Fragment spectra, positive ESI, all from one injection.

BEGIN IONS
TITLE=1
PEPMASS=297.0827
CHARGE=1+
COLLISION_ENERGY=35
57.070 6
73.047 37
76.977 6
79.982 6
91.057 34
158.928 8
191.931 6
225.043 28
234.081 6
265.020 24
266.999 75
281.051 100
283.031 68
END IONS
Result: Probably not a sample metabolite as such: iron adduct ion, FeC10H25O4S+. Estimated probability 0.68. Retention 4.3 min.

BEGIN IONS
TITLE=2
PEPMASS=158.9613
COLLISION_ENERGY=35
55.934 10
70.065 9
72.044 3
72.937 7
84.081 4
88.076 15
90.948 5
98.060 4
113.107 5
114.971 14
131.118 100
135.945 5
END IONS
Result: Probably not a sample metabolite as such: iron adduct ion, FeC3H5NO3+. This scan alone may not settle the call. Estimated probability 0.95. The spectrum may be mixed. Retention 4.3 min.

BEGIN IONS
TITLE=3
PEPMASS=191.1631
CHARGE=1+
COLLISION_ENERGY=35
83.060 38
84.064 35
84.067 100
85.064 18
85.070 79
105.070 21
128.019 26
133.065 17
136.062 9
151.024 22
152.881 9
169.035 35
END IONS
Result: No confident match or formula. Retention 4.3 min.

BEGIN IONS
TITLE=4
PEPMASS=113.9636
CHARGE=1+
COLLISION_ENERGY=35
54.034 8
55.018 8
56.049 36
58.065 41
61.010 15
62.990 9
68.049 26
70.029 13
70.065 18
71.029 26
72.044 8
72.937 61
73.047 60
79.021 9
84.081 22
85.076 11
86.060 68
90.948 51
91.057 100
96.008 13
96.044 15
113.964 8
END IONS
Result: Unknown. Retention 4.3 min.

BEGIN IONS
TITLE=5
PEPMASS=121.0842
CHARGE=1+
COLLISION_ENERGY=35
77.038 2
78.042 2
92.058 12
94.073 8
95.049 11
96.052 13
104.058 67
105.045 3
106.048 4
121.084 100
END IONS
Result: The ion is C8H10N+. What was isolated is the M+1 isotope of that ion. Retention 4.3 min.

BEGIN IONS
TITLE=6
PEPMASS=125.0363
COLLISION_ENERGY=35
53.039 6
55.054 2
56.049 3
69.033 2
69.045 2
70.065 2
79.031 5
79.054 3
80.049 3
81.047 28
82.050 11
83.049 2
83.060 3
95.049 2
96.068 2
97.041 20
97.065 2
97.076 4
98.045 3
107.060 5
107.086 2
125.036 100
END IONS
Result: Ion formula probably C8H6Na+. This ion alone may not settle the call. The spectrum may be mixed. Retention 4.3 min.

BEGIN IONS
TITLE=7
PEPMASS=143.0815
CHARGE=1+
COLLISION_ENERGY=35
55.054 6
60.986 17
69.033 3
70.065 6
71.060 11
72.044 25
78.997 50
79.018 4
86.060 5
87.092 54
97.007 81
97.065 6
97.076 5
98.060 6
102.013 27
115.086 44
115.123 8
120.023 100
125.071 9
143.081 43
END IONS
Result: The ion is C6H11N2O2+. Much of the strong signal is not assigned to this ion. The spectrum may be mixed. Retention 4.3 min.

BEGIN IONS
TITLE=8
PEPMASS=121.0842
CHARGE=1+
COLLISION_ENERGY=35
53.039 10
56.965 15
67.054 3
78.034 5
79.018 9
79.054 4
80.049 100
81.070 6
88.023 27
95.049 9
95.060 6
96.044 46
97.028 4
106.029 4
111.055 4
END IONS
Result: The ion is C8H10N+. What was isolated is the M+1 isotope of that ion. Estimated probability 0.98. Retention 4.3 min.

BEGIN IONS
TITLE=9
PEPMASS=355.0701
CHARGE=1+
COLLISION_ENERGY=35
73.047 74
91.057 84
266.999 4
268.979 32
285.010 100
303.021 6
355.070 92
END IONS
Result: Likely siloxane background ion. Estimated probability 0.95. Retention 4.3 min.

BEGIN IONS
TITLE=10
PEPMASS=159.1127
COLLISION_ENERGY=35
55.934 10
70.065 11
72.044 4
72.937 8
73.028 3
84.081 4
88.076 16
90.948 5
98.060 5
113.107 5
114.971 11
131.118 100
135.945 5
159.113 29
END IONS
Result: [M+H]+ of C7H14N2O2, probably 4-(2-hydroxyethyl)piperazine-1-carbaldehyde, O=CN1CCN(CCO)CC1. Class: Diazinanes. Estimated probability 0.72. The spectrum may be mixed. Retention 4.3 min.
Structure candidates for C7H14N2O2 [M+H]+, most likely first: 72% 4-(2-hydroxyethyl)piperazine-1-carbaldehyde, O=CN1CCN(CCO)CC1; 3% 1-(2-hydroxyethyl)-3-methylpiperazin-2-one, CC1NCCN(CCO)C1=O; 25% not listed
Fragment ions: 159.113 = C7H15N2O2+ precursor; 131.118 = C6H15N2O+ loss of CO; 113.107 = C6H13N2+ loss of CH2O2; 98.060 = C5H8NO+ loss of C2H7NO; 88.076 = C4H10NO+ loss of C3H5NO; 84.081 = C5H10N+ loss of C2H5NO2; 70.065 = C4H8N+ loss of C3H7NO2

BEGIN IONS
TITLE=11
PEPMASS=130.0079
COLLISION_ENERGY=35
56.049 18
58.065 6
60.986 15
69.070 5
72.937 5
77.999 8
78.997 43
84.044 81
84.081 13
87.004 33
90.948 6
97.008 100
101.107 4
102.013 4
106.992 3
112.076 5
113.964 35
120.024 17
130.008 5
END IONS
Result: Unknown. Retention 4.3 min.

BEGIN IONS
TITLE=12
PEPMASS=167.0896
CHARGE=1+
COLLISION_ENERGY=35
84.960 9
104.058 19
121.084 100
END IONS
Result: The ion is C9H12NO2+. What was isolated is the M+1 isotope of that ion. Retention 4.3 min.

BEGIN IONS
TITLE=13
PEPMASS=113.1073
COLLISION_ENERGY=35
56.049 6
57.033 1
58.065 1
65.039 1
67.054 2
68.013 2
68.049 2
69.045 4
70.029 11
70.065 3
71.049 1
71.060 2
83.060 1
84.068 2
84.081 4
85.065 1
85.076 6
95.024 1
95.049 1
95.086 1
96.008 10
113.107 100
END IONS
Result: Ion C6H13N2+, likely [M+H]+ of C6H12N2; structure open. Estimated probability 0.83. The spectrum may be mixed. Retention 4.3 min.
Structure candidates for C6H12N2 [M+H]+, most likely first: 12% 1,4-Diazabicyclo[2.2.2]octane, C1CN2CCN1CC2; 88% not listed
Fragment ions: 113.107 = C6H13N2+ precursor; 85.076 = C4H9N2+ loss of C2H4; 84.081 = C5H10N+ loss of CH3N; 83.060 = C4H7N2+ loss of C2H6; 71.060 = C3H7N2+ loss of C3H6; 70.065 = C4H8N+ loss of C2H5N; 69.045 = C3H5N2+ loss of C3H8; 68.049 = C4H6N+ loss of C2H7N; 67.054 = C5H7+ loss of CH6N2; 58.065 = C3H8N+ loss of C3H5N; 56.049 = C3H6N+ loss of C3H7N

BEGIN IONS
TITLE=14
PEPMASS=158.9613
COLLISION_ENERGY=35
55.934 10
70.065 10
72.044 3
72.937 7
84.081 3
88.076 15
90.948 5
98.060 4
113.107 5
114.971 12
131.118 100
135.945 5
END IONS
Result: Probably not a sample metabolite as such: iron adduct ion, FeC3H5NO3+. This scan alone may not settle the call. Estimated probability 0.95. The spectrum may be mixed. Retention 4.3 min.

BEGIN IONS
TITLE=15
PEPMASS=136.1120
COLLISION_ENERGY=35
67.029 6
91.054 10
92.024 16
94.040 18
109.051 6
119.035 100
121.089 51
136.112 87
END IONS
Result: The ion is C9H14N+. The spectrum may be mixed. Retention 4.3 min.

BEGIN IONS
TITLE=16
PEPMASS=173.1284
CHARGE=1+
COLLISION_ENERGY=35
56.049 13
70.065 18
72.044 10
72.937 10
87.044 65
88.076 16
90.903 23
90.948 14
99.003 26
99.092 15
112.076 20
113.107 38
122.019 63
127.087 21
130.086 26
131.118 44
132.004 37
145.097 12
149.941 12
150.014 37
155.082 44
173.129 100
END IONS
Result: Ion C8H17N2O2+, likely [M+H]+ of C8H16N2O2; structure open. Estimated probability 0.82. The spectrum may be mixed. Retention 4.3 min.
Structure candidates for C8H16N2O2 [M+H]+, most likely first: 22% 2-piperazin-1-ylethyl acetate, CC(=O)OCCN1CCNCC1; 6% 1-[4-(2-hydroxyethyl)piperazin-1-yl]ethanone, CC(=O)N1CCN(CCO)CC1; 72% not listed
Fragment ions: 173.129 = C8H17N2O2+ precursor; 145.097 = C6H13N2O2+ loss of C2H4; 131.118 = C6H15N2O+ loss of C2H2O; 130.086 = C6H12NO2+ loss of C2H5N; 127.087 = C6H11N2O+ loss of C2H6O; 113.107 = C6H13N2+ loss of C2H4O2; 112.076 = C6H10NO+ loss of C2H7NO; 99.092 = C5H11N2+ loss of C3H6O2; 88.076 = C4H10NO+ loss of C4H7NO; 87.044 = C4H7O2+ loss of C4H10N2; 72.044 = C3H6NO+; 70.065 = C4H8N+; 56.049 = C3H6N+

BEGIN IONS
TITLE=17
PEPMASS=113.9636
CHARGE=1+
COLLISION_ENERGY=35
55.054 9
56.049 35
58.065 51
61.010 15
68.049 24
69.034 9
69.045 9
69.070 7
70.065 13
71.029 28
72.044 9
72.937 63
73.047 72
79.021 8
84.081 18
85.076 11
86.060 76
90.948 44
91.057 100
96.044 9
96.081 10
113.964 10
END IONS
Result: Not annotated. Retention 4.3 min.

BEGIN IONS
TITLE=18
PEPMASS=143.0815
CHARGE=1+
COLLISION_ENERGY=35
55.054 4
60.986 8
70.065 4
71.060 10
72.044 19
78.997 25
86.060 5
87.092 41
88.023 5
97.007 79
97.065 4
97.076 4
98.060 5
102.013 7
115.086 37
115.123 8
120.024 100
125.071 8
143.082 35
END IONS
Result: The ion is C6H11N2O2+. Much of the strong signal is not assigned to this ion. The spectrum may be mixed. Retention 4.3 min.

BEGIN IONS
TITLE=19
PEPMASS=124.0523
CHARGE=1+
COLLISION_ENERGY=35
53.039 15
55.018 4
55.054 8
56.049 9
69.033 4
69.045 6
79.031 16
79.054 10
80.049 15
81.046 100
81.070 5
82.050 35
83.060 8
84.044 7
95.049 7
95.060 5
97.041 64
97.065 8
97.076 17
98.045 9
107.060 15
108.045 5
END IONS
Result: Mass differences fit HCN to 97.041, HNCO to 81.046, CH3NO to 79.031. Low-mass fragments fit 95.049 C6H7O+, 80.049 C5H6N+, 79.054 C6H7+, 69.045 C3H5N2+, 56.049 C3H6N+, 55.054 C4H7+, 53.039 C4H5+. Retention 4.3 min.

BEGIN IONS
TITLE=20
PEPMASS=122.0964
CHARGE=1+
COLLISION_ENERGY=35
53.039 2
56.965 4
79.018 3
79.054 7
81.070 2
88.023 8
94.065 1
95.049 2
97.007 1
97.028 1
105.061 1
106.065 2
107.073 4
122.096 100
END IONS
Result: Ion C8H12N+, likely [M+H]+ of C8H11N; structure open. Retention 4.3 min.

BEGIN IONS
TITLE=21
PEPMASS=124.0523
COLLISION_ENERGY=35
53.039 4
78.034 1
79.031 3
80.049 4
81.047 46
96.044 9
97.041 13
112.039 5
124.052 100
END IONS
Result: Mass differences fit HCN to 97.041, HNCO to 81.047. Low-mass fragments fit 96.044 C5H6NO+, 80.049 C5H6N+, 53.039 C4H5+. Tentative formulas, best first: C3H11NO2P+, score 0.09. Retention 4.3 min.

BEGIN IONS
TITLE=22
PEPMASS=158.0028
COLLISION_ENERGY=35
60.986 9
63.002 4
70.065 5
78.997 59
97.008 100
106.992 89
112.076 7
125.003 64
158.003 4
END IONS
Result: Unknown. Retention 4.4 min.

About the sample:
Source: Homo sapiens
Acquired on: Thermo Orbitrap Fusion Lumos Tribrid
Clinical group: leukemia
Method: reversed-phase positive mode
Material: pre-infusion CD19 CAR-T cells
Run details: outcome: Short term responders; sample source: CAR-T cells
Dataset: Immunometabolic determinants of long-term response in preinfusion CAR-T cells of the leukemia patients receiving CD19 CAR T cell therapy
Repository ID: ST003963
